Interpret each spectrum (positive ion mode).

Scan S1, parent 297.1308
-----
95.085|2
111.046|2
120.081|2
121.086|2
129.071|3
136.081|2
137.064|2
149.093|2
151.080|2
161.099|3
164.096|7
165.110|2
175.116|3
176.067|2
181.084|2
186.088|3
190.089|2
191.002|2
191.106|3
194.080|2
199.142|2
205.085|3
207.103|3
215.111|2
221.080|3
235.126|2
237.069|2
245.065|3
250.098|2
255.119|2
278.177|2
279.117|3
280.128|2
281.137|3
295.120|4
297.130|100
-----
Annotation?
By mass alone: 120.081 C8H10N+, 95.085 C7H11+. Possible markers: 120.081 (phenylalanine immonium). Elutes at 62 s.

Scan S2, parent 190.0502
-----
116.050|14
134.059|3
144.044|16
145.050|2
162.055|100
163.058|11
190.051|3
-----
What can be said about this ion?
[M+H]+ of C10H7NO3, probably Kynurenic acid, O=C(O)c1cc(=O)c2ccccc2[nH]1. Likely class: Quinolines and derivatives. Elutes at 63 s.
Chance of each structure for C10H7NO3 [M+H]+: Kynurenic acid, O=C(O)c1cc(=O)c2ccccc2[nH]1: 80% | 8-hydroxy-2-quinolinecarboxylic acid, O=C(O)c1ccc2cccc(O)c2n1: 5% | none of these: 15%
Peak formulas, by exact mass: 190.051: precursor | 162.055: C9H8NO2+ | 144.044: C9H6NO+ | 116.050: C8H6N+

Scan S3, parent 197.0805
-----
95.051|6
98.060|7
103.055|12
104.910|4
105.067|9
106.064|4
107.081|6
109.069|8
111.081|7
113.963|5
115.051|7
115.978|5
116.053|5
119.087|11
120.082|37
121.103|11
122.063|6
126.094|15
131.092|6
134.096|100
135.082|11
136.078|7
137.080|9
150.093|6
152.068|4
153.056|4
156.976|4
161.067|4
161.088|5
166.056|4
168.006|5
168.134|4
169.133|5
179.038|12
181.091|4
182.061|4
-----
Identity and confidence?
By mass alone: 134.096 C9H12N+, 111.081 C7H11O+, 107.081 C3H11N2O2+, 103.055 C8H7+. Elutes at 69 s.

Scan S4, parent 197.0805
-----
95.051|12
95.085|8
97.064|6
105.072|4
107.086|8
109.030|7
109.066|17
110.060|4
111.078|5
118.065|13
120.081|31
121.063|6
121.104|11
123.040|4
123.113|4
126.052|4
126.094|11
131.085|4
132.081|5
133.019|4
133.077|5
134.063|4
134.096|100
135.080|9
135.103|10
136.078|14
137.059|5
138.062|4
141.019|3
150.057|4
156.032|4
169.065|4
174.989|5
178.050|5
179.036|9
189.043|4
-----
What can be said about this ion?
By mass alone: 134.096 C9H12N+, 120.081 C8H10N+, 118.065 C8H8N+, 95.085 C7H11+. Possible markers: 120.081 (phenylalanine immonium). Elutes at 70 s.

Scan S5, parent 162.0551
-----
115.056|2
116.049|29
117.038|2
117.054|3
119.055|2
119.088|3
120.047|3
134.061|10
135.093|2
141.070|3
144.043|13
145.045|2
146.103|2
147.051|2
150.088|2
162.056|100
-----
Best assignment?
Likely formula C9H7NO2 ([M+H]+, ion C9H8NO2+). This scan alone may not settle the call. Elutes at 75 s.
Chance of each structure for C9H7NO2 [M+H]+: 2,8-Quinolinediol, O=c1ccc2cccc(O)c2[nH]1: 23% | 3-hydroxy-1H-quinolin-2-one, O=c1[nH]c2ccccc2cc1O: 7% | 2,4-Quinolinediol, Oc1cc(O)c2ccccc2n1: 4% | none of these: 66%
Peak formulas, by exact mass: 162.056: precursor | 134.061: C8H8NO+ | 116.049: C8H6N+

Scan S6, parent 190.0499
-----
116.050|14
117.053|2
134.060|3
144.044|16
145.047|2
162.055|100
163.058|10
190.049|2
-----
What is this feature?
[M+H]+ of C10H7NO3, probably Kynurenic acid, O=C(O)c1cc(=O)c2ccccc2[nH]1. Likely class: Quinolines and derivatives. Elutes at 75 s.
Chance of each structure for C10H7NO3 [M+H]+: Kynurenic acid, O=C(O)c1cc(=O)c2ccccc2[nH]1: 80% | 8-hydroxy-2-quinolinecarboxylic acid, O=C(O)c1ccc2cccc(O)c2n1: 5% | none of these: 15%
Peak formulas, by exact mass: 190.049: precursor | 162.055: C9H8NO2+ | 144.044: C9H6NO+ | 116.050: C8H6N+

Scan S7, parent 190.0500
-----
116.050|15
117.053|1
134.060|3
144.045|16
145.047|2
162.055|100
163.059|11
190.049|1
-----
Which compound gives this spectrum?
[M+H]+ of C10H7NO3, probably Kynurenic acid, O=C(O)c1cc(=O)c2ccccc2[nH]1. Likely class: Quinolines and derivatives. Elutes at 77 s.
Chance of each structure for C10H7NO3 [M+H]+: Kynurenic acid, O=C(O)c1cc(=O)c2ccccc2[nH]1: 80% | 8-hydroxy-2-quinolinecarboxylic acid, O=C(O)c1ccc2cccc(O)c2n1: 5% | none of these: 15%
Peak formulas, by exact mass: 190.049: precursor | 162.055: C9H8NO2+ | 144.045: C9H6NO+ | 116.050: C8H6N+

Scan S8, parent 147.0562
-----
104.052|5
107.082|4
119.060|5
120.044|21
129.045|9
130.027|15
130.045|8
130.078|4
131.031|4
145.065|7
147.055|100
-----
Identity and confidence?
Mass differences fit H2O to 129.045, CO to 119.060, HNCO to 104.052. By mass alone: 119.060 C7H7N2+. Elutes at 81 s.

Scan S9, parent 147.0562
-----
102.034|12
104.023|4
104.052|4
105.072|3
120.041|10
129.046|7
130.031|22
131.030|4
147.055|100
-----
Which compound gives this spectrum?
Mass differences fit H2O to 129.046, CH3NO to 102.034. By mass alone: 102.034 C7H4N+. Elutes at 82 s.

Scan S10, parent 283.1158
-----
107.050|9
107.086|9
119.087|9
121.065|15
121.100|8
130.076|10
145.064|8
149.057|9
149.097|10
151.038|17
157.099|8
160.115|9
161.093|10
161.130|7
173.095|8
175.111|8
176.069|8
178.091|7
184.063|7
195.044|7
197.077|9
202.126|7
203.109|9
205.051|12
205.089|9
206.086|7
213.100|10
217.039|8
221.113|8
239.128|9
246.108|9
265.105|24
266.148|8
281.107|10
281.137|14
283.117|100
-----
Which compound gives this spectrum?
Best ion formula, uncertain: C12H20NaO6+. This scan alone may not settle the call. Elutes at 100 s.

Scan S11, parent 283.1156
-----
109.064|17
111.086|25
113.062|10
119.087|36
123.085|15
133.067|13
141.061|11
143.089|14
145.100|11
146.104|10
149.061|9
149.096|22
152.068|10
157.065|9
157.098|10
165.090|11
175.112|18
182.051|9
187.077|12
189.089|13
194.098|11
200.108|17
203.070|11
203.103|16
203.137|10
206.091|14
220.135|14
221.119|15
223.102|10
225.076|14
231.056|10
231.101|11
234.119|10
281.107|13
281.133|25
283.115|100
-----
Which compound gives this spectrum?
Best ion formula, uncertain: C12H20NaO6+. This scan alone may not settle the call. Elutes at 101 s.

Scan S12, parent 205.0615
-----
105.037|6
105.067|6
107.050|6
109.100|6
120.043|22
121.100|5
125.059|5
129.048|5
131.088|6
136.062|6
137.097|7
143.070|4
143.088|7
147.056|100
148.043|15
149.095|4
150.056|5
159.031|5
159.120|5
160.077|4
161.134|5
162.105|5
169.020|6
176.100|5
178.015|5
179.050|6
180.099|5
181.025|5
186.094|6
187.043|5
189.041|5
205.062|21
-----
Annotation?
[M+H]+ of C10H8N2O3; a weak lead is O=C(O)Cn1cnc2ccccc2c1=O or something close to it. This scan alone may not settle the call. Elutes at 121 s.
Chance of each structure for C10H8N2O3 [M+H]+: O=C(O)Cn1cnc2ccccc2c1=O: 35% | none of these: 65%
Peak formulas, by exact mass: 205.062: precursor | 147.056: C8H7N2O+ | 120.043: C7H6NO+

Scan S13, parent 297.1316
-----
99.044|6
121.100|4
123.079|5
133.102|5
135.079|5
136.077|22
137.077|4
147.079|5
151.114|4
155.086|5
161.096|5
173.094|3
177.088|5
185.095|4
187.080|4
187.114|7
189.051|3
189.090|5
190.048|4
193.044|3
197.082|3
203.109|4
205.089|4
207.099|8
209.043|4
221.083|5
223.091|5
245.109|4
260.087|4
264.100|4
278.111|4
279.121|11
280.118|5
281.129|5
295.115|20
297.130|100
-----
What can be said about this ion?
Mass differences fit H2O to 279.121, C6H10O5 to 135.079. Elutes at 128 s.

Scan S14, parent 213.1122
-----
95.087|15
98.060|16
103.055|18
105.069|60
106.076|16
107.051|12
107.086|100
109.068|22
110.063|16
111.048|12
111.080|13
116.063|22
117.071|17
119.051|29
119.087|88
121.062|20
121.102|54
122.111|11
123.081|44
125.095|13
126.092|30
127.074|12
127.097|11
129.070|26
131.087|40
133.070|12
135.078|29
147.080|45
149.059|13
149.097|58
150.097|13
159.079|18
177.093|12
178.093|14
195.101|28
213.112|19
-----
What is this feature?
The ion is C11H17O4+. This scan alone may not settle the call. Elutes at 129 s.

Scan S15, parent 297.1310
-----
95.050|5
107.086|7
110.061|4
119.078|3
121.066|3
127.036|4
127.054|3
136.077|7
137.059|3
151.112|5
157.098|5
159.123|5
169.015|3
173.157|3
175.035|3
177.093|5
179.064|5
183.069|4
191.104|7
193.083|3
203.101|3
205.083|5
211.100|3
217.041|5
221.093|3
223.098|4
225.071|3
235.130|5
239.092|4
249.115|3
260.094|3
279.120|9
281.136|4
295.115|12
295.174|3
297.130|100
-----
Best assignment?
Mass differences fit H2O to 279.120. By mass alone: 159.123 C6H15N4O+, 151.112 C10H15O+, 127.054 C10H7+, 107.086 C8H11+, 95.050 C6H7O+. Elutes at 130 s.

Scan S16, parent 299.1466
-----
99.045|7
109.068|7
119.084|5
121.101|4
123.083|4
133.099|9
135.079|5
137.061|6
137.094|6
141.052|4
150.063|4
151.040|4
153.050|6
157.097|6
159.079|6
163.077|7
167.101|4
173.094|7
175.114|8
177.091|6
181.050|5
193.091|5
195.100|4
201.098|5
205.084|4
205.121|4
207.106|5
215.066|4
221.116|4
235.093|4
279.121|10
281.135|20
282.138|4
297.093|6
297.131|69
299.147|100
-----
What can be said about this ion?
Best ion formula, uncertain: C13H24NaO6+. This scan alone may not settle the call. Elutes at 134 s.

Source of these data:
Sample origin: Atta texana
Instrument: maXis
This injection: extract: dichloromethane-methanol (2:1); material: fungus garden; setting: fungus garden layer D; method: C18 reversed phase LC, maXis Q-TOF, ESI positive
Study: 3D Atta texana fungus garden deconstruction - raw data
